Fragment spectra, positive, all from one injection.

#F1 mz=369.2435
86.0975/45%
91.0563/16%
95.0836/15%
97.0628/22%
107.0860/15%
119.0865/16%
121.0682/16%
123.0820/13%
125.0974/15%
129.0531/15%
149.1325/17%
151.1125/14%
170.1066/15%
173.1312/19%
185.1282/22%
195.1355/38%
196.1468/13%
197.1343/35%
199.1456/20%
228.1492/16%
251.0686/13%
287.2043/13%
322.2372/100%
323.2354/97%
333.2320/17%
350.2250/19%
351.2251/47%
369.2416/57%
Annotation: By mass alone: 151.1125 C10H15O+, 149.1325 C11H17+, 119.0865 C9H11+, 107.0860 C8H11+, 86.0975 C5H12N+. Commonly read as 86.0975 (leucine or isoleucine immonium), though other structures fit. Retention time: 3.5 min.

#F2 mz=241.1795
78.0373/3%
79.0561/3%
81.0715/22%
85.0673/3%
85.1003/4% (C6H13+ (C8H12O3 lost))
91.0569/3%
95.0848/11% (C7H11+ (C7H14O3 lost))
105.0669/3%
108.0866/5%
109.0935/4%
111.0463/8%
113.0971/2% (C7H13O+ (C7H12O2 lost))
121.0984/3%
123.1143/4%
125.0567/4%
135.1160/5% (C10H15+ (C4H10O3 lost))
141.1274/26% (C9H17O+ (C5H8O2 lost))
142.1318/5%
147.1104/2%
163.1477/13% (C12H19+ (C2H6O3 lost))
177.1603/4%
178.1681/3%
180.0894/3%
181.1577/41% (C12H21O+ (C2H4O2 lost))
183.1368/4% (C11H19O2+ (C3H6O lost))
199.1672/3%
241.1794/100% (precursor)
Annotation: The ion is C14H25O3+. A better scan would help confirm this. Confidence 0.92. Retention time: 3.6 min.

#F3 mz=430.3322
81.0337/6% (C5H5O+)
89.0602/5%
112.0764/10% (C6H10NO+)
133.0654/10% (C9H9O+)
137.0454/17%
140.1053/11%
143.0869/6%
145.1037/8%
149.0960/7% (C10H13O+)
159.1171/9% (C12H15+)
161.1318/27% (C12H17+)
162.1369/7%
175.1499/10%
185.1070/7%
197.1306/5%
199.1455/6%
255.2144/7%
271.2055/10% (C19H27O+ (C8H17NO2 lost))
273.2212/9% (C19H29O+ (C8H15NO2 lost))
357.2466/9%
392.3162/7% (C24H42NO3+ (C3H2 lost))
412.3207/100% (C27H42NO2+ (H2O lost))
413.3349/23%
414.3097/5%
414.3410/5%
415.2698/7%
428.3142/18%
430.3316/21% (precursor)
Annotation: Likely formula C27H43NO3 ([M+H]+, ion C27H44NO3+). Confidence 0.84. Retention time: 3.5 min.

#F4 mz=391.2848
81.0710/10% (C6H9+)
93.0715/7%
107.0872/9%
119.0850/12% (C9H11+)
121.1025/9%
133.1017/8% (C10H13+)
145.0997/8%
149.1324/11% (C11H17+)
161.1338/12%
215.1809/21% (C16H23+ (C8H16O4 lost))
233.1916/12% (C16H25O+ (C8H14O3 lost))
247.1700/8% (C16H23O2+ (C8H16O2 lost))
261.1868/8% (C17H25O2+ (C7H14O2 lost))
309.2609/7%
319.2454/7%
327.2669/100% (C23H35O+ (CH2O2 + H2O lost))
328.2717/19%
335.2351/7%
337.2524/25% (C24H33O+ (3 H2O lost))
353.2470/14%
355.2640/70% (C24H35O2+ (2 H2O lost))
356.2700/9%
357.2809/7%
371.2562/25%
373.2744/91% (C24H37O3+ (H2O lost))
374.2812/20%
389.2703/62%
391.2791/7%
Annotation: [M+H]+ of C24H38O4; a weak lead is 12-Ketolithocholic acid, CC(CCC(=O)O)C1CCC2C3CCC4CC(O)CCC4(C)C3CC(=O)C12C or something close to it. Class: Steroids and steroid derivatives. Confidence 0.52. Retention time: 3.6 min.
Ranked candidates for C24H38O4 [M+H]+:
  12-Ketolithocholic acid, CC(CCC(=O)O)C1CCC2C3CCC4CC(O)CCC4(C)C3CC(=O)C12C: 0.16
  3beta-Hydroxy-11-oxo-5beta-cholan-24-oic Acid, CC(CCC(=O)O)C1CCC2C3CCC4CC(O)CCC4(C)C3C(=O)CC12C: 0.05
  3a,7k-chenodeoxy-cholic-acid, CC(CCC(=O)O)C1CCC2C3C(=O)CC4CC(O)CCC4(C)C3CCC12C: 0.04
  something else: 0.75

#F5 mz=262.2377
82.0751/1%
85.1013/1% (C6H13+ (C8H19NO3 lost))
88.0750/3% (C4H10NO+ (C10H22O2 lost))
102.0925/1% (C5H12NO+ (C9H20O2 lost))
106.0884/1%
118.0861/1% (C5H12NO2+ (C9H20O lost))
120.0790/1%
122.0811/3% (C4H12NO3+ (C10H20 lost))
123.1170/1% (C9H15+ (C5H17NO3 lost))
136.9288/1%
146.1065/1%
159.1212/1%
175.1118/1%
186.1024/1%
190.1003/1%
201.2126/1%
205.0831/1%
214.2175/13% (C13H28NO+ (CH4O2 lost))
215.1594/1%
215.2188/6%
218.2137/1%
230.1255/1%
239.2090/1%
245.1261/1%
262.2378/100% (precursor)
Annotation: The ion is C14H32NO3+. A better scan would help confirm this. Confidence 0.91. Retention time: 3.4 min.

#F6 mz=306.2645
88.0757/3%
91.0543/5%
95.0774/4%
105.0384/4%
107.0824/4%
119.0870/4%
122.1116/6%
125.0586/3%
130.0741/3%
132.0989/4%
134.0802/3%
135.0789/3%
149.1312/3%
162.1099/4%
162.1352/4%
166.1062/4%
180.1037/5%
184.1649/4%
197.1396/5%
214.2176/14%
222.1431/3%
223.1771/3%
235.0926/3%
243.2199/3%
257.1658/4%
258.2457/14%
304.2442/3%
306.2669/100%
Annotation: By mass alone: 134.0802 C5H12NO3+, 91.0543 C7H7+, 88.0757 C4H10NO+. Commonly read as 91.0543 (benzyl or tropylium), though other structures fit. Retention time: 3.4 min.

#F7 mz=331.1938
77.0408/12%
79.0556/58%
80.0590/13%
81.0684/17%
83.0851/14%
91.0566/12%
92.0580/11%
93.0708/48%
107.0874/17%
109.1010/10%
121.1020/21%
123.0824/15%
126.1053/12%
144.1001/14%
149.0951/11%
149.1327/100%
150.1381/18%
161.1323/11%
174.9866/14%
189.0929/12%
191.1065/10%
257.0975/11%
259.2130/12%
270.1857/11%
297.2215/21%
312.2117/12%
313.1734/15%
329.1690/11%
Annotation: By mass alone: 161.1323 C12H17+, 149.1327 C11H17+, 121.1020 C9H13+, 109.1010 C8H13+, 93.0708 C7H9+, 83.0851 C6H11+. Retention time: 3.6 min.

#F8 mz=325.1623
79.0547/4% (C6H7+)
81.0696/12% (C6H9+)
91.0578/4%
95.0862/5% (C7H11+)
105.0697/3% (C8H9+)
107.0898/2%
108.0901/3%
123.0824/2%
123.1170/17% (C9H15+)
141.1291/2%
145.0991/3%
147.1174/3% (C11H15+ (C4H11NaO6 lost))
149.0244/3% (C8H5O3+ (C7H21NaO3 lost))
157.1029/2%
157.1168/3%
175.1127/2% (C12H15O+ (C3H11NaO5 lost))
177.1624/3%
185.0589/3%
187.1498/4%
197.1335/2%
231.9581/2%
243.1515/2%
261.2125/2%
263.1674/7%
265.1429/39%
295.1167/2% (C13H20NaO6+ (C2H6 lost))
323.1822/19%
325.1613/100% (precursor)
Annotation: Tentative composition C15H26NaO6+. A better scan would help confirm this. Confidence 0.80. Retention time: 3.6 min.

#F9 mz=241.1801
79.0497/5%
81.0711/10% (C6H9+ (C8H16O3 lost))
83.0834/4%
95.0869/9%
109.1009/11% (C8H13+ (C6H12O3 lost))
111.0433/3% (C6H7O2+ (C8H18O lost))
111.0796/4% (C7H11O+ (C7H14O2 lost))
123.1177/48% (C9H15+ (C5H10O3 lost))
125.0948/13% (C8H13O+ (C6H12O2 lost))
138.1348/9%
141.1086/3%
141.1293/20%
147.1077/5%
149.0942/4%
163.1276/5%
163.1462/11%
177.1625/12% (C13H21+ (CH2O2 + H2O lost))
181.1573/33% (C12H21O+ (C2H4O2 lost))
182.1605/5%
189.1624/2%
196.0962/7%
199.1731/9%
203.1932/8%
205.1562/4%
223.1665/8%
241.1775/100% (precursor)
Annotation: Tentative composition C14H25O3+. Confidence 0.83. Retention time: 3.6 min.

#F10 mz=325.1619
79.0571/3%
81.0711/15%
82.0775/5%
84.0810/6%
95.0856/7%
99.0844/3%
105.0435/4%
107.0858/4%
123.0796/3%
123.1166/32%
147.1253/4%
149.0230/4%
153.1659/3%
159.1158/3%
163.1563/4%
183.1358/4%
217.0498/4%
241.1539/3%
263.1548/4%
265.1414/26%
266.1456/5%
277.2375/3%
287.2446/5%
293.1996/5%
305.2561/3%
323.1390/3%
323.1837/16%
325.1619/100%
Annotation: Mass differences fit C2H4O2 to 265.1414. By mass alone: 163.1563 C6H19N4O+, 123.1166 C9H15+, 107.0858 C8H11+, 95.0856 C7H11+, 84.0810 C5H10N+, 81.0711 C6H9+. Commonly read as 84.0810 (lysine or pipecolate immonium), though other structures fit. Retention time: 3.5 min.

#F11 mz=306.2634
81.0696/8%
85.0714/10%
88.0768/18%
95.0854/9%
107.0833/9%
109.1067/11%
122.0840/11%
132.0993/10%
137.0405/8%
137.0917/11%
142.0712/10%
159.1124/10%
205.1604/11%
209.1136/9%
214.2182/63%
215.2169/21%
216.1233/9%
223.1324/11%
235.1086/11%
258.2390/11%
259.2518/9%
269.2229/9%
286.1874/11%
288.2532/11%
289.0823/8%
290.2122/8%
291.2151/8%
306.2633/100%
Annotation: Tentative composition C16H36NO4+. Retention time: 3.5 min.

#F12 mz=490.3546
93.0722/10%
95.0846/12% (C7H11+)
121.0654/16% (C8H9O+)
121.1016/15% (C9H13+)
123.0813/17% (C8H11O+)
133.1012/20% (C10H13+)
135.0784/17%
147.1200/25%
151.0737/10%
161.1334/43% (C12H17+)
162.1339/19%
169.0999/10% (C13H13+)
189.1331/10%
189.1643/16% (C14H21+)
201.1647/12% (C15H21+)
207.1779/16%
255.2140/10%
273.2244/42%
299.2526/10%
428.3174/18% (C27H42NO3+ (C2H6O2 lost))
430.3329/59% (C27H44NO3+ (C2H4O2 lost))
431.3332/21%
442.3327/26% (C28H44NO3+ (CH4O2 lost))
443.3393/15%
444.3368/11%
472.3398/16% (C29H46NO4+ (H2O lost))
488.3418/43%
490.3511/100% (precursor)
Annotation: Tentative composition C29H48NO5+. Confidence 0.61. Retention time: 3.5 min.

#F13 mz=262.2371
83.0863/2% (C6H11+ (C8H21NO3 lost))
88.0764/2% (C4H10NO+ (C10H22O2 lost))
100.0765/3% (C5H10NO+ (C9H22O2 lost))
113.0614/2%
113.9595/2%
118.0852/5% (C5H12NO2+ (C9H20O lost))
122.0858/5%
130.0699/4%
131.0836/2%
145.1008/2%
156.0773/2%
197.2151/2%
200.0281/2%
200.1982/2%
214.2165/23% (C13H28NO+ (CH4O2 lost))
215.2194/4%
217.0861/3%
218.2136/2%
244.2266/8% (C14H30NO2+ (H2O lost))
247.8278/1%
262.2360/100% (precursor)
Annotation: The ion is C14H32NO3+. A better scan would help confirm this. Confidence 0.91. Retention time: 3.5 min.

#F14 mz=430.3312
81.0715/9%
112.0772/11%
119.0868/8%
121.0682/6%
123.0790/6%
135.1172/6% (C10H15+)
137.0452/20%
140.1053/23%
145.0989/6%
149.1366/6%
159.1162/10% (C12H15+)
161.1318/28% (C12H17+)
163.0773/6%
163.1441/7%
199.1329/7% (C11H19O3+)
271.2031/26%
272.2074/6%
273.2185/15%
357.2431/6% (C23H33O3+ (C4H11N lost))
387.2525/7%
393.2793/8%
394.2999/6%
395.2903/7%
410.3214/9%
411.2883/9%
412.3224/100% (C27H42NO2+ (H2O lost))
413.3293/33%
430.3291/39% (precursor)
Annotation: Likely formula C27H43NO3 ([M+H]+, ion C27H44NO3+). A better scan would help confirm this. Confidence 0.78. Retention time: 3.5 min.

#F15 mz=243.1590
79.0561/5%
81.0699/100% (C6H9+ (C7H14O4 lost))
83.0897/10%
123.1174/72% (C9H15+ (C4H8O4 lost))
124.1198/10%
141.1259/7%
142.1306/5%
183.1431/15%
207.1105/8%
223.1561/8%
Annotation: Likely formula C13H22O4 ([M+H]+, ion C13H23O4+). A better scan would help confirm this. Confidence 0.87. Retention time: 3.5 min.

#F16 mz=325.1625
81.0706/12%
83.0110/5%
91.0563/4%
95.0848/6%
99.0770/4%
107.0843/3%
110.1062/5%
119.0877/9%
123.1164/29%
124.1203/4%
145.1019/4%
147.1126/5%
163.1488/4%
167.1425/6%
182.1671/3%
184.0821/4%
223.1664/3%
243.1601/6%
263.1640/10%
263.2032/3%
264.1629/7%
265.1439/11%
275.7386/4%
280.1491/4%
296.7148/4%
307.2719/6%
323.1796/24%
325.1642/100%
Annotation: Tentative composition C15H26NaO6+. A better scan would help confirm this. Retention time: 3.6 min.

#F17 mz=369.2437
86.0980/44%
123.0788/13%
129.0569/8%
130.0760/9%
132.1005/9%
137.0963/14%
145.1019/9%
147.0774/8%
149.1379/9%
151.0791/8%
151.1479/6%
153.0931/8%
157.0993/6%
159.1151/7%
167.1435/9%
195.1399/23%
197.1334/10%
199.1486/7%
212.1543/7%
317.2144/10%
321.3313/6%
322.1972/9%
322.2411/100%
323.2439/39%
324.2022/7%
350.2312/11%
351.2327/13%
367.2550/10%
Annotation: Mass differences fit H2O to 351.2327. By mass alone: 151.1479 C11H19+, 145.1019 C11H13+. Retention time: 3.5 min.

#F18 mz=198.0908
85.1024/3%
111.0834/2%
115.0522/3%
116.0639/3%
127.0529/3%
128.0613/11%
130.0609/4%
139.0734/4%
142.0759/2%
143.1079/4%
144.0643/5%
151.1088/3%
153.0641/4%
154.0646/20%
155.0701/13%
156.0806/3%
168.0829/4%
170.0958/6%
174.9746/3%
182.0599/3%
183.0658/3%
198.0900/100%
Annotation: Likely formula C13H11NO ([M+H]+, ion C13H12NO+). Retention time: 3.5 min.

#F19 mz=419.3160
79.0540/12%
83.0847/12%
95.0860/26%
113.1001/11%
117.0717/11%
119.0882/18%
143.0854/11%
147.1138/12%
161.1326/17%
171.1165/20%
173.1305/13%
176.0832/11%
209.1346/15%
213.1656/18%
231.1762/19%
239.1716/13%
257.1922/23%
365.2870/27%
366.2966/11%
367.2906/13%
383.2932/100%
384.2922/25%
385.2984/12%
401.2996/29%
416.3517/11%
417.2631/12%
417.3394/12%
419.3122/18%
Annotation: The ion is C26H43O4+. A better scan would help confirm this. Retention time: 3.6 min.

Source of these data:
Source: Homo sapiens
Mass spectrometer: maXis
Method: RP C18 LC-MS/MS positive, maXis qTOF
Material: feces (swab extract)
Extract: 90% ethanol
Project: AMG 500 antibiotics 09222016
